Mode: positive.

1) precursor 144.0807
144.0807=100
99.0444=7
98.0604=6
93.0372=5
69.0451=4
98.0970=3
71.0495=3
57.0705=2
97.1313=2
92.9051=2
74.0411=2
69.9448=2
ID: Ion formula probably C10H10N+. A better scan would help confirm this. It comes off at 292 s.

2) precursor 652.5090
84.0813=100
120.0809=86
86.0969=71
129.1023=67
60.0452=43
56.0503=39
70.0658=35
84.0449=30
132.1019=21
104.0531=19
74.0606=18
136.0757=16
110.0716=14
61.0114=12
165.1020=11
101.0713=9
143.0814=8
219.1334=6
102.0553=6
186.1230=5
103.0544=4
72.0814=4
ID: Fragments with one fitting formula: 143.0814 C6H11N2O2+, 129.1023 C6H13N2O+, 120.0809 C8H10N+, 110.0716 C5H8N3+, 102.0553 C4H8NO2+, 101.0713 C4H9N2O+, 86.0969 C5H12N+, 84.0813 C5H10N+, 84.0449 C4H6NO+, 74.0606 C3H8NO+, 70.0658 C4H8N+, 60.0452 C2H6NO+, 56.0503 C3H6N+. Often a marker: 120.0809 (phenylalanine immonium), 86.0969 (leucine or isoleucine immonium), 84.0813 (lysine or pipecolate immonium); isomers are possible. It comes off at 294 s.

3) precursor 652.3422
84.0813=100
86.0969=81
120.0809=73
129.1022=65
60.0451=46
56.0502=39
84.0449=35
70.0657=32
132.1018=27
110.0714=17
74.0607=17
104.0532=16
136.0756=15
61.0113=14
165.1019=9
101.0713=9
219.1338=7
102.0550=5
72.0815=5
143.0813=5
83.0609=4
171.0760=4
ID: Fragments with one fitting formula: 120.0809 C8H10N+, 110.0714 C5H8N3+, 102.0550 C4H8NO2+, 101.0713 C4H9N2O+, 86.0969 C5H12N+, 84.0813 C5H10N+, 84.0449 C4H6NO+, 74.0607 C3H8NO+, 70.0657 C4H8N+, 60.0451 C2H6NO+, 56.0502 C3H6N+. Often a marker: 120.0809 (phenylalanine immonium), 110.0714 (histidine immonium), 86.0969 (leucine or isoleucine immonium); isomers are possible. It comes off at 294 s.

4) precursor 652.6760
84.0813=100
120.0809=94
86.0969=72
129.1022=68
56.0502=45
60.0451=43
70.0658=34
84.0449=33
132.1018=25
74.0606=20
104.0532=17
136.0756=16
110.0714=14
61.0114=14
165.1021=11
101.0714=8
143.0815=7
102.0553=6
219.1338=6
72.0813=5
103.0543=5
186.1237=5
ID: Candidate ion formulas, none certain: C46H86N+ (42% of fragment height). Fragments with one fitting formula: 120.0809 C8H10N+, 86.0969 C5H12N+, 84.0813 C5H10N+, 70.0658 C4H8N+, 56.0502 C3H6N+. Often a marker: 120.0809 (phenylalanine immonium), 86.0969 (leucine or isoleucine immonium), 84.0813 (lysine or pipecolate immonium); isomers are possible. It comes off at 294 s.

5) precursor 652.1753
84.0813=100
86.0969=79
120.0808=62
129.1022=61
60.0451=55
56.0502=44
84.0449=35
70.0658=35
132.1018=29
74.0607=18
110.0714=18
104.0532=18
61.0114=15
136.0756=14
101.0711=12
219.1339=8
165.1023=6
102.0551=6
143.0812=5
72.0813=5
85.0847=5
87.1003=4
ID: Fragments with one fitting formula: 143.0812 C6H11N2O2+, 120.0808 C8H10N+, 110.0714 C5H8N3+, 102.0551 C4H8NO2+, 101.0711 C4H9N2O+, 86.0969 C5H12N+, 84.0813 C5H10N+, 84.0449 C4H6NO+, 74.0607 C3H8NO+, 70.0658 C4H8N+, 60.0451 C2H6NO+, 56.0502 C3H6N+. Often a marker: 120.0808 (phenylalanine immonium), 110.0714 (histidine immonium), 86.0969 (leucine or isoleucine immonium); isomers are possible. It comes off at 294 s.

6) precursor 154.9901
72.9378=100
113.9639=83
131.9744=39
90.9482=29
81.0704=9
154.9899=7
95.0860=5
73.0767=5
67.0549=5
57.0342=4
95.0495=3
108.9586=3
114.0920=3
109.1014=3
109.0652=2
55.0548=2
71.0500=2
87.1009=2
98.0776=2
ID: Reads as inorganic or metal-containing ion. It comes off at 295 s.

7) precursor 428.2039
184.0731=100 C5H15NO4P+
86.0970=50 C5H12N+
428.2044=49 C17H35NO9P+ precursor
60.0816=18 C3H10N+
125.0003=17 C2H6O4P+
104.1076=4 C5H14NO+
136.0613=4 C4H10NO4+
71.0737=4
55.0550=4
103.8475=4
98.9845=4
125.1525=3
178.9185=3
180.8171=3
ID: Likely the lipid LPC 9:1;O2 (C17H34NO9P, [M+H]+). It comes off at 296 s.

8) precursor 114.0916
114.0914=100 C6H12NO+ precursor
55.0550=23 C4H7+
72.9377=11
68.0501=10 C4H6N+
69.0705=9 C5H9+
79.0548=6 C6H7+
90.9480=6
86.0715=6
91.0577=6
96.0809=5 C6H10N+
73.0472=4
87.0446=4
83.0860=4
72.0814=3 C4H10N+
104.0820=3
59.0497=3 C3H7O+
50.9259=3
86.0603=2 C4H8NO+
97.1021=2
ID: [M+H]+ of C6H11NO; best candidate, uncertain: Caprolactam, OC1=NCCCCC1. It comes off at 297 s.
Chance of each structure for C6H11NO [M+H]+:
Caprolactam, OC1=NCCCCC1: 64%
none of these: 36%

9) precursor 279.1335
120.0809=100 C8H10N+
175.1227=63 C11H15N2+
148.1118=62 C10H14N+
82.0657=56 C5H8N+
122.0601=42 C7H8NO+
84.0813=36 C5H10N+
237.1229=32
94.0655=29 C6H8N+
279.1335=28 C14H19N2O4+ precursor
134.0963=25 C9H12N+
146.0962=23 C10H12N+
128.0705=19 C6H10NO2+
191.1174=18
219.1125=18 C12H15N2O2+
192.1018=16 C11H14NO2+
67.0549=13 C5H7+
148.0754=12 C9H10NO+
149.0231=12 C8H5O3+
86.0970=11 C5H12N+
74.0243=11 C2H4NO2+
251.1388=10 C13H19N2O3+
158.0962=9 C11H12N+
ID: Ion formula probably C14H19N2O4+. It comes off at 300 s.

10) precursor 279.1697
120.0808=100 C8H10N+
148.1118=82 C10H14N+
82.0656=82 C5H8N+
175.1227=73 C11H15N2+
122.0601=60 C7H8NO+
84.0812=51 C5H10N+
237.1228=40
146.0962=37 C10H12N+
134.0961=35 C9H12N+
94.0655=35 C6H8N+
219.1129=26 C12H15N2O2+
191.1178=24 C11H15N2O+
128.0706=23 C6H10NO2+
192.1017=21 C11H14NO2+
67.0550=18 C5H7+
149.0233=16 C8H5O3+
251.1378=16
74.0243=15 C2H4NO2+
148.0753=15 C9H10NO+
279.1690=12 C15H23N2O3+ precursor
163.1227=12 C10H15N2+
60.0451=12 C2H6NO+
ID: Ion C15H23N2O3+, likely [M+H]+ of C15H22N2O3; structure open. A better scan would help confirm this. It comes off at 301 s.

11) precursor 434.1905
434.1902=100 C17H34NNaO8P+ precursor
104.1072=94 C5H14NO+
86.0970=27 C5H12N+
375.1186=23 C14H25NaO8P+
146.9815=18 C2H5NaO4P+
251.1254=14 C12H20NaO4+
67.0549=11 C5H7+
60.0814=10 C3H10N+
109.1014=7 C8H13+
72.0815=6 C4H10N+
176.9912=5
375.1581=4 C17H28O7P+
416.3526=4
57.0343=4
ID: A weak lead: LPC 9:1;O, C17H34NO8P, [M+Na]+. It comes off at 304 s.

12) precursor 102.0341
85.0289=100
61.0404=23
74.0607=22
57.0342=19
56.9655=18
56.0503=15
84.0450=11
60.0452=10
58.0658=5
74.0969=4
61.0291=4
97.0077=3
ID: Unassigned. It comes off at 305 s.

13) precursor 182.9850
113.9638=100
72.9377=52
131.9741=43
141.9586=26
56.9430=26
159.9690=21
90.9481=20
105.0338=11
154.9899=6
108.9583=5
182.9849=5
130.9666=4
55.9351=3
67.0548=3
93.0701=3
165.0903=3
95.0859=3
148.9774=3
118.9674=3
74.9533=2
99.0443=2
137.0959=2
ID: Reads as inorganic or metal-containing ion. It comes off at 305 s.

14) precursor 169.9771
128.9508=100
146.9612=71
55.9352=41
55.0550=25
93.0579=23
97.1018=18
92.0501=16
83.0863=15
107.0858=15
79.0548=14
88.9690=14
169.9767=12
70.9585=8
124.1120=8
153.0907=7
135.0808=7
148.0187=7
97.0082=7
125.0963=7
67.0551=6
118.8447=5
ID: Likely iron adduct ion: FeC4H6N2O2+. It comes off at 305 s.

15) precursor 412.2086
104.1073=100 C5H14NO+
412.2086=87 C17H35NO8P+ precursor
184.0731=70 C5H15NO4P+
86.0969=59 C5H12N+
60.0815=32 C3H10N+
124.9998=22 C2H6O4P+
67.0549=13 C5H7+
71.0737=9
109.1015=8 C8H13+
56.0501=3
98.9844=3
ID: A weak lead: LPC 9:1;O, C17H34NO8P, [M+H]+. It comes off at 306 s.

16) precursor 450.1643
450.1639=100 C17H34KNO8P+ precursor
104.1073=80 C5H14NO+
86.0969=35 C5H12N+
60.0815=9 C3H10N+
216.0711=6
151.9797=5
ID: A weak lead: LPC 9:1;O, C17H34NO8P, [M+K]+. This ion alone may not settle the call. It comes off at 306 s.

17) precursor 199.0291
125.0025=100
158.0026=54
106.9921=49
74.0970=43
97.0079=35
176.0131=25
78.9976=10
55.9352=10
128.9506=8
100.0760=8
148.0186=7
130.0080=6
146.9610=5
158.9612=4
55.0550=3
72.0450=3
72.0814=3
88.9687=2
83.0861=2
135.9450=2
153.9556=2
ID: Unassigned. It comes off at 307 s.

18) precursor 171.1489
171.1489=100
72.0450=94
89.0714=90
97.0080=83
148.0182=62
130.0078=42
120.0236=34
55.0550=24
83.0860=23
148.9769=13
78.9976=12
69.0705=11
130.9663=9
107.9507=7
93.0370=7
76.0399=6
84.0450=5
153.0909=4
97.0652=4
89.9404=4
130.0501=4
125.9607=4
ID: Ion C9H19N2O+, likely [M+H]+ of C9H18N2O; structure open. It comes off at 307 s.

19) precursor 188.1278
170.1173=100 C9H16NO2+
146.0598=69
55.0549=38 C4H7+
125.0962=38 C8H13O+
107.0857=37 C8H11+
97.1018=37 C7H13+
142.1223=30 C8H16NO+
118.0653=30 C8H8N+
79.0549=24 C6H7+
135.0803=22 C9H11O+
83.0862=22 C6H11+
160.0756=18
153.0909=15 C9H13O2+
67.0550=14 C5H7+
152.1067=11 C9H14NO+
144.0805=11
93.0704=11 C7H9+
124.1124=11 C8H14N+
81.0704=11 C6H9+
57.0706=10 C4H9+
69.0343=8 C4H5O+
86.0605=6 C4H8NO+
ID: Ion C9H18NO3+, likely [M+H]+ of C9H17NO3; structure open. It comes off at 307 s.

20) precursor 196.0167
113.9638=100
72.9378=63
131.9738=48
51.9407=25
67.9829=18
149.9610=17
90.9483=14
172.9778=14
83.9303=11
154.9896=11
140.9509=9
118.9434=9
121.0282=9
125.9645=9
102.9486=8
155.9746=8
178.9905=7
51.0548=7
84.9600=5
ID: Reads as inorganic or metal-containing ion. It comes off at 308 s.

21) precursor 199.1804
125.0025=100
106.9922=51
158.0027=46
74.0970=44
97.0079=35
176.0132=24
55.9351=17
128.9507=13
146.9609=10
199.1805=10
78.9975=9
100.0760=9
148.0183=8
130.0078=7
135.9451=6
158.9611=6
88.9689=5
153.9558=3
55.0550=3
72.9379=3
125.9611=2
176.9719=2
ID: Ion formula probably C11H23N2O+. A better scan would help confirm this. Much of the strong signal is not assigned to this ion. It comes off at 310 s.

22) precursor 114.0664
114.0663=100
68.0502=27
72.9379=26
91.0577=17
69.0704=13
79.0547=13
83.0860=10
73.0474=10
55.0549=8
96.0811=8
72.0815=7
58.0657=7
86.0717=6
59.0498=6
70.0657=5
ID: Ion formula probably C4H8N3O+. A better scan would help confirm this. It comes off at 310 s.

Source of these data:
Organism or sample type: Mus musculus domesticus
Instrument: Q Exactive
Study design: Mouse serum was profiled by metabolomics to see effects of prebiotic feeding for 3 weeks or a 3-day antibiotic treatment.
Run details: material: serum
Project: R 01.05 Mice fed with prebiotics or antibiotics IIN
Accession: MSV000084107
